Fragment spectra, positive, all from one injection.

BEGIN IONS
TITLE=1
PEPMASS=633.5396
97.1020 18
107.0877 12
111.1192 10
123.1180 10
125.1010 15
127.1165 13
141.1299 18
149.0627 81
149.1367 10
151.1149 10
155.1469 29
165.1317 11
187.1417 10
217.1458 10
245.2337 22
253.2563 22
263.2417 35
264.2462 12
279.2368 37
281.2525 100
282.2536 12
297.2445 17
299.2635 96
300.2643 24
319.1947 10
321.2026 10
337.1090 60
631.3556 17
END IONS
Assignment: By mass alone: 123.1180 C9H15+, 97.1020 C7H13+. No confident formula. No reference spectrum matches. tR 6.2 min.

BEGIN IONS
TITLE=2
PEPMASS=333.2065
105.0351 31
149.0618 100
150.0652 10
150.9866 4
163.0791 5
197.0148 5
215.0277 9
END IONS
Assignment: Likely formula C18H30O4 ([M+Na]+, ion C18H30NaO4+). Another ion of the same compound would help confirm this. (p = 0.72). tR 6.5 min.
Peaks: 105.0351 C7H5O+; 149.0618 C9H9O2+

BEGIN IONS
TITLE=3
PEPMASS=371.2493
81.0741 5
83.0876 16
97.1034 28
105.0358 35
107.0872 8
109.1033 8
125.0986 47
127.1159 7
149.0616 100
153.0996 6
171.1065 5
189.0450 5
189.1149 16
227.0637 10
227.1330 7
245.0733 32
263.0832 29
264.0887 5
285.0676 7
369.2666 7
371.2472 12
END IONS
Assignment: By mass alone: 109.1033 C8H13+, 107.0872 C8H11+. No confident formula. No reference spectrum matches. tR 6.1 min.

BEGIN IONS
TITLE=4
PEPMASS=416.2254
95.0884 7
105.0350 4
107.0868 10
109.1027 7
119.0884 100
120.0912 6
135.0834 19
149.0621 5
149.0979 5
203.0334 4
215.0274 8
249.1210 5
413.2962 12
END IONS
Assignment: By mass alone: 109.1027 C8H13+, 107.0868 C8H11+. No confident formula. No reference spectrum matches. tR 5.8 min.

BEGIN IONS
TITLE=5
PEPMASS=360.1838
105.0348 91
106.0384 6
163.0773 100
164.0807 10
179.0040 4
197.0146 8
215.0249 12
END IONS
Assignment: Best ion formula, uncertain: C20H26NO5+. Another ion of the same compound would help confirm this. (p = 0.71). tR 6.7 min.
Peaks: 105.0348 C7H5O+; 163.0773 C10H11O2+

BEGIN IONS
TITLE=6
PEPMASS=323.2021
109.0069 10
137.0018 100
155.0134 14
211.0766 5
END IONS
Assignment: [M+H]+ of C15H31O5P, probably butyl 3-dibutoxyphosphorylpropanoate, CCCCOC(=O)CCP(=O)(OCCCC)OCCCC. Class: Organic phosphonic acids and derivatives. (p = 0.72). tR 6.4 min.
Structure candidates for C15H31O5P [M+H]+, most likely first: butyl 3-dibutoxyphosphorylpropanoate, CCCCOC(=O)CCP(=O)(OCCCC)OCCCC (0.72); other (0.28)
Peaks: 109.0069 C2H6O3P+; 137.0018 C3H6O4P+

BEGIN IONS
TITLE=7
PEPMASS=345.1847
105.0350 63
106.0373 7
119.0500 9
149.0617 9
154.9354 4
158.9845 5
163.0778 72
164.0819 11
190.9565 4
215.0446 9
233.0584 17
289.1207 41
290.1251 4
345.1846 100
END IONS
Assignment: Best ion formula, uncertain: C15H31NaO5P+. Class: Organic phosphonic acids and derivatives. This scan alone may not settle the call. (p = 0.73). tR 6.5 min.
Structure candidates for C15H31O5P [M+Na]+, most likely first: butyl 3-dibutoxyphosphorylpropanoate, CCCCOC(=O)CCP(=O)(OCCCC)OCCCC (0.29); butyl 2-dibutoxyphosphorylpropanoate, CCCCOC(=O)C(C)P(=O)(OCCCC)OCCCC (0.04); other (0.67)
Peaks: 105.0350 C7H5O+; 119.0500 C8H7O+; 149.0617 C9H9O2+; 215.0446 C7H13NaO4P+; 289.1207 C11H23NaO5P+ (C4H8 lost); 345.1846 C15H31NaO5P+ precursor

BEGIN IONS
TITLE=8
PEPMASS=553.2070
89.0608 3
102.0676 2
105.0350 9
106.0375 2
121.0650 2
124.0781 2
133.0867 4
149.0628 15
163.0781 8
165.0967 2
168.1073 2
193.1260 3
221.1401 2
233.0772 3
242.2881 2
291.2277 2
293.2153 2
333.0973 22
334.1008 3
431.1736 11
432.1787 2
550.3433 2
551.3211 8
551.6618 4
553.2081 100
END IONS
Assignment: Likely formula C28H34O10 ([M+Na]+, ion C28H34NaO10+). This scan alone may not settle the call. (p = 0.70). tR 6.8 min.
Structure candidates for C28H34O10 [M+Na]+, most likely first: bis[2-(2-benzoyloxyethoxy)ethyl] hexanedioate, O=C(CCCCC(=O)OCCOCCOC(=O)c1ccccc1)OCCOCCOC(=O)c1ccccc1 (0.26); other (0.74)
Peaks: 89.0608 C4H9O2+; 105.0350 C7H5O+; 121.0650 C8H9O+; 133.0867 C6H13O3+; 221.1401 C10H21O5+; 233.0772 C11H14NaO4+; 553.2081 C28H34NaO10+ precursor

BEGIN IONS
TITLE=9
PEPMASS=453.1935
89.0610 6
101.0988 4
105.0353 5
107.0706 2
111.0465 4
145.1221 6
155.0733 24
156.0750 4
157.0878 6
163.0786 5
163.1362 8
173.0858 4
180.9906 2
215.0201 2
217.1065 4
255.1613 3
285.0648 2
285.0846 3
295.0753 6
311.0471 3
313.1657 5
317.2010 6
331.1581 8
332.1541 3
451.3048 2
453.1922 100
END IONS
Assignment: Best ion formula, uncertain: C24H30NaO7+. This scan alone may not settle the call. tR 6.7 min.

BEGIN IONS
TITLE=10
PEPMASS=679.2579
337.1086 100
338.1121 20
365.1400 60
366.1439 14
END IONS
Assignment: Best ion formula, uncertain: C38H40NaO10+. Another ion of the same compound would help confirm this. (p = 0.59). tR 6.6 min.

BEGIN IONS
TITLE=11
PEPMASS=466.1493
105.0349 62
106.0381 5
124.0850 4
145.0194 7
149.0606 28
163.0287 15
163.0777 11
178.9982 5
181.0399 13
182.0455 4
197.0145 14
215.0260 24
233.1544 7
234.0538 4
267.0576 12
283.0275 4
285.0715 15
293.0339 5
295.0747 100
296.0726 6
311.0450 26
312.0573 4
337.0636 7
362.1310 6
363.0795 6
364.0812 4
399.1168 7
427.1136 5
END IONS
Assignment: Candidate ion formulas, none certain: C17H28N3O10S+ (94% of fragment height). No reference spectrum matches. tR 6.7 min.

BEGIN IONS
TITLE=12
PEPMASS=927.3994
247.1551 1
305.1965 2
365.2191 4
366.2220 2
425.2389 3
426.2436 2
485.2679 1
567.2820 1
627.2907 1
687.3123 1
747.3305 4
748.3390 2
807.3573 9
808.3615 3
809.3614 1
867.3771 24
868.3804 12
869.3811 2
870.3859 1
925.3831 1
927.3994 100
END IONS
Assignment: Losses from the precursor: C2H4O2 to 867.3771, C6H12O6 to 747.3305. No confident formula. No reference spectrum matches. tR 5.8 min.

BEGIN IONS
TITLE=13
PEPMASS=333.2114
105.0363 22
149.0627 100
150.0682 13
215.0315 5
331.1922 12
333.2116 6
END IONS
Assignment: Candidate ion formulas, none certain: C17H33O4S+ (86% of fragment height). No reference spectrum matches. tR 5.9 min.

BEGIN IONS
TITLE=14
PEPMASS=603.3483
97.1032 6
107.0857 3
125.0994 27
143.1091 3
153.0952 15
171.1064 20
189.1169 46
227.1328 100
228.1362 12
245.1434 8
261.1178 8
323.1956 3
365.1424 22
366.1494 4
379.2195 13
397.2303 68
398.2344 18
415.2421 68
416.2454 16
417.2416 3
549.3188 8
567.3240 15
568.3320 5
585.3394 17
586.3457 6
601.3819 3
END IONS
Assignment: Losses from the precursor: H2O to 585.3394, 2 H2O to 567.3240. By mass alone: 97.1032 C7H13+. No confident formula. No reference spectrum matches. tR 5.8 min.

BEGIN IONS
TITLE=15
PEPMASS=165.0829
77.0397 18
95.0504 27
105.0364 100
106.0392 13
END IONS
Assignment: Best ion formula, uncertain: C10H11O2+. The selected precursor is its M+2 isotope peak. tR 6.8 min.

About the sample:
Species: Homo sapiens
Instrument: maXis
Preparation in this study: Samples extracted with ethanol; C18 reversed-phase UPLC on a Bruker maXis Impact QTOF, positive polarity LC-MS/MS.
Clinical group: healthy late preterm infant
Material: skin swab
Method: C18 RP-UPLC maXis Impact positive mode
Accession: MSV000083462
